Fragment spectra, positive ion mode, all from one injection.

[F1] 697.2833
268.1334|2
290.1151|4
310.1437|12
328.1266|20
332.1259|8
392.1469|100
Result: Ranked ion formulas (unconfirmed): C32H45N2O15+ 0.09. tR 289 s.

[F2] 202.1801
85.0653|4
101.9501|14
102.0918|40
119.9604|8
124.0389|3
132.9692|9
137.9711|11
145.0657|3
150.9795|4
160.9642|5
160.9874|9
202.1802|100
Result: Best ion formula, uncertain: C11H24NO2+. A better scan would help confirm this. tR 41 s.

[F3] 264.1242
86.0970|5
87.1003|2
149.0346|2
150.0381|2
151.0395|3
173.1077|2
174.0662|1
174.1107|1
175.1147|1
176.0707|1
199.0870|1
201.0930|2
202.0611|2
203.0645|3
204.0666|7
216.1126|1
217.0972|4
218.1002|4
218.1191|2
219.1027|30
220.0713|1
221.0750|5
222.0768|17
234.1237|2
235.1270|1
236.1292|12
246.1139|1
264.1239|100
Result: Ion C14H18NO4+, likely [M+H]+ of C14H17NO4; structure open. Estimated probability 0.70. tR 237 s.
Peaks: 86.0970: C5H12N+ | 151.0395: C8H7O3+ | 204.0666: C11H10NO3+ loss of C3H8O | 218.1191: C13H16NO2+ loss of CH2O2 | 219.1027: C13H15O3+ loss of CH3NO | 222.0768: C11H12NO4+ loss of C3H6 | 236.1292: C13H18NO3+ loss of CO | 264.1239: C14H18NO4+ (precursor)

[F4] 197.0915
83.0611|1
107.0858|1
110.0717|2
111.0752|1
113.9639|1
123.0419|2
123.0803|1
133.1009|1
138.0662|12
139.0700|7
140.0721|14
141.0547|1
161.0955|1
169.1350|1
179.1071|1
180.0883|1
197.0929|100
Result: Fragments with one fitting formula: 138.0662 C6H8N3O+, 133.1009 C10H13+, 83.0611 C4H7N2+. tR 197 s.

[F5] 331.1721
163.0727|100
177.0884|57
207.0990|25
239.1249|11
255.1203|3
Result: Best ion formula, uncertain: C12H23N6O5+. Estimated probability 0.78. tR 295 s.
Structure candidates, most likely first: COCN(COC)c1nc(NC=O)nc(N(COC)COC)n1 as [M+H]+: 8% | COCN(CO)c1nc(N(CO)COC)nc(N(CO)COC)n1 as [M+H-H2O]+: 6% | COCN(CO)c1nc(N(CO)CO)nc(N(COC)COC)n1 as [M+H-H2O]+: 3% | other: 83%
Peaks: 207.0990: C7H15N2O5+ | 239.1249: C9H15N6O2+ loss of C3H8O3

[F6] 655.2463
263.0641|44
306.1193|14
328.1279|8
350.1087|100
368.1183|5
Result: Ranked ion formulas (unconfirmed): C28H39N4O14+ 0.08. tR 290 s.

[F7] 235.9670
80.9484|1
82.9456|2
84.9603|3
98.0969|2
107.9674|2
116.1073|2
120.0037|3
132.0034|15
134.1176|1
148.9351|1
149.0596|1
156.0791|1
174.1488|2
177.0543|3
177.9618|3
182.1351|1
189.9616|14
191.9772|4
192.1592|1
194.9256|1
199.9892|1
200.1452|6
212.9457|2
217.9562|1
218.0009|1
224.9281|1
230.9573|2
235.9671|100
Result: Neutral losses: CO2 to 191.9772, CH2O2 to 189.9616. tR 37 s.

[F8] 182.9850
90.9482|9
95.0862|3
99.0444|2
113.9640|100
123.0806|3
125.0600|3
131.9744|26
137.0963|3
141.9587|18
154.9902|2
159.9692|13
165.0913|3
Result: Reads as inorganic or metal-containing ion. Estimated probability 0.80. tR 182 s.

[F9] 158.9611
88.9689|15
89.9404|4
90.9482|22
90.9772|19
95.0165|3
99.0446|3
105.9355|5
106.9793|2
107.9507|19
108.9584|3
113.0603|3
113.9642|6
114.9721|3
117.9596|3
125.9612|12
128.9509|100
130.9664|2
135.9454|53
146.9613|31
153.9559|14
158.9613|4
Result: Reads as inorganic or metal-containing ion. Estimated probability 0.80. tR 181 s.

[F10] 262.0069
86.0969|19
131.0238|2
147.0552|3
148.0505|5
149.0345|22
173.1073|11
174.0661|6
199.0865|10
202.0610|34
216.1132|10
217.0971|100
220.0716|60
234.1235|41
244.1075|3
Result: Unknown. tR 236 s.

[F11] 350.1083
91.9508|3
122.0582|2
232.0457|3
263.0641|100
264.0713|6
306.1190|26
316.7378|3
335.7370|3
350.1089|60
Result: Ranked ion formulas (unconfirmed): C13H20NO10+ 0.81. Assuming C13H20NO10+: assigned ions: 306.1190 C12H20NO8+, 264.0713 C9H14NO8+. Neutral losses: CO2 to 306.1190. tR 291 s.

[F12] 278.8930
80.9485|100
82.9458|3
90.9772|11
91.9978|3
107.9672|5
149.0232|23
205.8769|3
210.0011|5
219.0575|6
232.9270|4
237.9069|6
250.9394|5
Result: Reads as inorganic or metal-containing ion. Estimated probability 0.80. tR 38 s.

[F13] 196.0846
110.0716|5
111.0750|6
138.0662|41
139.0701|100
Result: Fragments with one fitting formula: 138.0662 C6H8N3O+, 110.0716 C5H8N3+. tR 194 s.

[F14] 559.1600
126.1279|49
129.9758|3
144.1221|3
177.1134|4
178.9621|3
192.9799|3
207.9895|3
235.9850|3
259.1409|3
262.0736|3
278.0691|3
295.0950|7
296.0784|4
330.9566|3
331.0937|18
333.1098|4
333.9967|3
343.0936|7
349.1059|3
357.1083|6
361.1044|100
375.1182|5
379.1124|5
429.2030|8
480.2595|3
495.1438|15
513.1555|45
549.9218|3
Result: Neutral losses: CH2O2 to 513.1555, CH2O2 + H2O to 495.1438. Fragments with one fitting formula: 126.1279 C8H16N+. tR 182 s.

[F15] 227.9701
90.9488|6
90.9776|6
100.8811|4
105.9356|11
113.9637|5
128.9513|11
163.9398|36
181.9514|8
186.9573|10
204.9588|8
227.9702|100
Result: Reads as inorganic or metal-containing ion. Estimated probability 0.80. tR 134 s.

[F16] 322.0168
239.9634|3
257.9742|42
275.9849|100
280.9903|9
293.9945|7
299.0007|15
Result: Reads as inorganic or metal-containing ion. Estimated probability 0.80. tR 134 s.

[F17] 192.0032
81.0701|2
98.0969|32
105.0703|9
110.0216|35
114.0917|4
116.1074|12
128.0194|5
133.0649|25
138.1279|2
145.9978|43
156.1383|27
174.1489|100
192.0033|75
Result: Ion formula C3H8NNaO5P+; adduct and structure open. tR 38 s.

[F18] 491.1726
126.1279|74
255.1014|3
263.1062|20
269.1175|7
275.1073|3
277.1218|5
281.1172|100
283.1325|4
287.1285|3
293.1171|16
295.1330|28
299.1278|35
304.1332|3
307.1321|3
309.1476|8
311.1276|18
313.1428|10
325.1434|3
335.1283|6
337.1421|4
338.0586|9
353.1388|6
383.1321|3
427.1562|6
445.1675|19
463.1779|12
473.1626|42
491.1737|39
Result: Neutral losses: H2O to 473.1626, CO to 463.1779, CH2O2 to 445.1675. Fragments with one fitting formula: 126.1279 C8H16N+. tR 183 s.

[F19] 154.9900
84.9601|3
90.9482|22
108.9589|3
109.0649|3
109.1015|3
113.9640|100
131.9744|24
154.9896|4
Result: Probably not a sample metabolite as such: iron adduct ion, FeC4H7N2O+. Estimated probability 0.92. tR 287 s.

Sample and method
Acquired on: Q Exactive
Preparation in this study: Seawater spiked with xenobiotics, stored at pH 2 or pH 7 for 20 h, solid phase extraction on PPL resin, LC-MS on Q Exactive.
Run type: standard
Material: 25 xenobiotic standards
Study: Ocean Xenobiotoc PPL Extraction Efficiency Experiment
